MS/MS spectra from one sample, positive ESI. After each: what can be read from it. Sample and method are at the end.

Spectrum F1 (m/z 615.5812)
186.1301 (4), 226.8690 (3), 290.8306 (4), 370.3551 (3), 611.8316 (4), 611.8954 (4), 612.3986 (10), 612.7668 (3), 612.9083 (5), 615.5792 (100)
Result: The ion is C38H76N2NaO2+. Another ion of the same compound would help confirm this. Eluted at 12.8 min.

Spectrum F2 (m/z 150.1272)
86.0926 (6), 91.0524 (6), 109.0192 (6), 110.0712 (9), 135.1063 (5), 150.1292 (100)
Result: Best ion formula, uncertain: C10H16N+. A better scan would help confirm this. Eluted at 13.5 min.

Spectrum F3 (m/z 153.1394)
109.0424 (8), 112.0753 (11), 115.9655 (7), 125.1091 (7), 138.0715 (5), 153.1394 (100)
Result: Best ion formula, uncertain: C9H17N2+. A better scan would help confirm this. Eluted at 13.6 min.

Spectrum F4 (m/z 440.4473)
181.0122 (2), 226.2517 (15), 241.2128 (3), 244.2638 (45, C15H34NO+), 245.2703 (8), 272.2962 (5, C17H38NO+), 357.1983 (2), 396.7833 (2), 406.2659 (2), 440.4471 (100, C28H58NO2+ precursor)
Result: Best ion formula, uncertain: C28H58NO2+. A better scan would help confirm this. Estimated probability 0.79. Eluted at 12.9 min.

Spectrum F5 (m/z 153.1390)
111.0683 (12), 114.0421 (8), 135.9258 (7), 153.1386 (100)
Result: Best ion formula, uncertain: C9H17N2+. A better scan would help confirm this. Eluted at 12.8 min.

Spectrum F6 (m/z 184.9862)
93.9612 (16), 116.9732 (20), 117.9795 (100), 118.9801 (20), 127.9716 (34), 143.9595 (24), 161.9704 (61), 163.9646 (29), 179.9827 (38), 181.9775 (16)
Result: Reads as inorganic or metal-containing ion. Estimated probability 0.80. Eluted at 12.8 min.

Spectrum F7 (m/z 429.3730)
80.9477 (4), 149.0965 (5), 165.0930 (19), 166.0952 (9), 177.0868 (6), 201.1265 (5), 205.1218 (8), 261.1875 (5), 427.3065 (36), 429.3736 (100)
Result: Best ion formula, uncertain: C29H49O2+. Eluted at 12.7 min.

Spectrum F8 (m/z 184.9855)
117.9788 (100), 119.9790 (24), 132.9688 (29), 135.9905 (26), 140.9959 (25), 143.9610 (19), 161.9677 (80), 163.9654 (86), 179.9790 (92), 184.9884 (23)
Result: Reads as inorganic or metal-containing ion. Estimated probability 0.80. Eluted at 12.8 min.

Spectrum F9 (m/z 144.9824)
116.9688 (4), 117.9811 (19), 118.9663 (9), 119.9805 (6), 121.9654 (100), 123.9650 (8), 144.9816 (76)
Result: Reads as inorganic or metal-containing ion. Estimated probability 0.80. Eluted at 13.1 min.

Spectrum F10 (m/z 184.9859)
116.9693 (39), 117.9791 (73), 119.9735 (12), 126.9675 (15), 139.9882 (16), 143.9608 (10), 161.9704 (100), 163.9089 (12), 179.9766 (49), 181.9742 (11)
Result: Reads as inorganic or metal-containing ion. Estimated probability 0.80. Eluted at 13.4 min.

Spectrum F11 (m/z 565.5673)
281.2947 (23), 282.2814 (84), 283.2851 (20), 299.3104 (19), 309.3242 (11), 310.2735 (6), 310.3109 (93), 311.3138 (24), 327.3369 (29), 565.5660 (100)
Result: The ion is C36H73N2O2+. A better scan would help confirm this. Eluted at 12.9 min.

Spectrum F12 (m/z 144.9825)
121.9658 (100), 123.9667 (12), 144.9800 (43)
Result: Reads as inorganic or metal-containing ion. A better scan would help confirm this. Estimated probability 0.77. Eluted at 13.1 min.

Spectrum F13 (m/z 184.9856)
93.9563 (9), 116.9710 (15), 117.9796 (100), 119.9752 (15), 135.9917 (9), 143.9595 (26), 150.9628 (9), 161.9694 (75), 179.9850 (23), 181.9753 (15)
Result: Reads as inorganic or metal-containing ion. Estimated probability 0.80. Eluted at 12.8 min.

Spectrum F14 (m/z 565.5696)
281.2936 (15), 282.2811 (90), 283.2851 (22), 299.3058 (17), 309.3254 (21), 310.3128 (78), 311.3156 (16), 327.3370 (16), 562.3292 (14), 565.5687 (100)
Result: The ion is C36H73N2O2+. A better scan would help confirm this. Eluted at 12.9 min.

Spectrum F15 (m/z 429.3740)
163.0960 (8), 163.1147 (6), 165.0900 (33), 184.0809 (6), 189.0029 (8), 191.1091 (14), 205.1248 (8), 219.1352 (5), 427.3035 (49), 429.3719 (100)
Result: The ion is C29H49O2+. A better scan would help confirm this. Eluted at 12.8 min.

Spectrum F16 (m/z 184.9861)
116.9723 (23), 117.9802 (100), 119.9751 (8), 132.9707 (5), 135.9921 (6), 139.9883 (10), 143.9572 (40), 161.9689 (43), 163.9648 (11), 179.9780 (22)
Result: Reads as inorganic or metal-containing ion. Estimated probability 0.80. Eluted at 13.3 min.

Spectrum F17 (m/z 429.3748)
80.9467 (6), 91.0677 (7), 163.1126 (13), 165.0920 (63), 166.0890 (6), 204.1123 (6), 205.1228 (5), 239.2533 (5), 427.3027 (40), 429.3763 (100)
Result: Low-mass fragments fit 163.1126 C11H15O+. Eluted at 12.7 min.

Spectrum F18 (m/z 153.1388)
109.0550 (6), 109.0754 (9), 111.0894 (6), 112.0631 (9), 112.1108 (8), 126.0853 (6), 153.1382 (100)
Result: Best ion formula, uncertain: C9H17N2+. Eluted at 13.1 min.

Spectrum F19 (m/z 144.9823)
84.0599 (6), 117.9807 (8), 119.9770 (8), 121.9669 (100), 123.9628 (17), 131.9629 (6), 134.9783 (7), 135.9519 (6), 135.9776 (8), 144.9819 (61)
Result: Reads as inorganic or metal-containing ion. Estimated probability 0.80. Eluted at 13.2 min.

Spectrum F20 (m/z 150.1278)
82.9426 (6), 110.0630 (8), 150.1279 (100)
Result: Best ion formula, uncertain: C10H16N+. A better scan would help confirm this. Eluted at 13.0 min.

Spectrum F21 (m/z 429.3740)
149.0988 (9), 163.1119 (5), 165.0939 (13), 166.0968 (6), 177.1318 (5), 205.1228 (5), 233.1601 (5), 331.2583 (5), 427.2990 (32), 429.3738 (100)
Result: The ion is C29H49O2+. A better scan would help confirm this. Eluted at 12.7 min.

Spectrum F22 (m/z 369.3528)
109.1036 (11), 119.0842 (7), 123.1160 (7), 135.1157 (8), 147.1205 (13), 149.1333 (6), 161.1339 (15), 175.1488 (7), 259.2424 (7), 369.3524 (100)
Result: Best ion formula, uncertain: C27H45+. Eluted at 13.1 min.

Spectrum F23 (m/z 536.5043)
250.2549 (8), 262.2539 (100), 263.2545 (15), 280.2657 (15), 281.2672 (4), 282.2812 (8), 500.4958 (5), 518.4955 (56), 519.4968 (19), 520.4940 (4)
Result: Ranked ion formulas (unconfirmed): C34H66NO3+ (32% of fragment height). Top candidate: [M+H]+ of C34H65NO3. Assuming C34H66NO3+: fragments: 518.4955 C34H64NO2+, 262.2539 C18H32N+. Eluted at 12.9 min.

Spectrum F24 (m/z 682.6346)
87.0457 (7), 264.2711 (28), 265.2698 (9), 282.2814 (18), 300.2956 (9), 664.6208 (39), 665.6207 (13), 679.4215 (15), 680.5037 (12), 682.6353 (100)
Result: Best ion formula, uncertain: C42H84NO5+. Eluted at 13.2 min.

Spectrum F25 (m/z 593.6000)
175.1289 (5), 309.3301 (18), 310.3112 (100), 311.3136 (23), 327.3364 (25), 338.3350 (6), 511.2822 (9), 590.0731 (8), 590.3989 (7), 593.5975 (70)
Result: Ranked ion formulas (unconfirmed): C38H77N2O2+ (26% of fragment height). Eluted at 12.7 min.

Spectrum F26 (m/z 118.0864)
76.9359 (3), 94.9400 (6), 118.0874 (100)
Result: Best ion formula, uncertain: C5H12NO2+. Eluted at 13.0 min.

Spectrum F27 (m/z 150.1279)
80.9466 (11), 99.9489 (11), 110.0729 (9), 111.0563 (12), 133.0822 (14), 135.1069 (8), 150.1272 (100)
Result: Best ion formula, uncertain: C10H16N+. Eluted at 12.7 min.

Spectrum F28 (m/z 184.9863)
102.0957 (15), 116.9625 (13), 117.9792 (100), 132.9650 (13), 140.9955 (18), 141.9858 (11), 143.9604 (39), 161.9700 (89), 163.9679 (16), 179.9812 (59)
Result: Reads as inorganic or metal-containing ion. Estimated probability 0.80. Eluted at 13.4 min.

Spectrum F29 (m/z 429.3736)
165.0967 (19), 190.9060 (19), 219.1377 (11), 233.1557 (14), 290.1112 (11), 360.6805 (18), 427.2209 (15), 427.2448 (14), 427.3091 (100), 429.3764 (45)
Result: Best ion formula, uncertain: C29H49O2+. A better scan would help confirm this. Some main peaks are unassigned, so the spectrum may be mixed. Eluted at 12.8 min.

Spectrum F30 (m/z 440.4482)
112.9991 (4), 226.2525 (7, C15H32N+), 241.2173 (12, C15H29O2+), 244.2256 (3), 244.2640 (48, C15H34NO+), 245.2705 (13), 272.2639 (3), 422.4403 (3), 438.3651 (2), 440.4456 (100, C28H58NO2+ precursor)
Result: Best ion formula, uncertain: C28H58NO2+. A better scan would help confirm this. Estimated probability 0.79. Eluted at 12.9 min.

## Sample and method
Species: Mus musculus
Mass spectrometer: Bruker impact HD (Q-TOF)
Material: maternal small intestine
Time: embryonic day 17.5
Data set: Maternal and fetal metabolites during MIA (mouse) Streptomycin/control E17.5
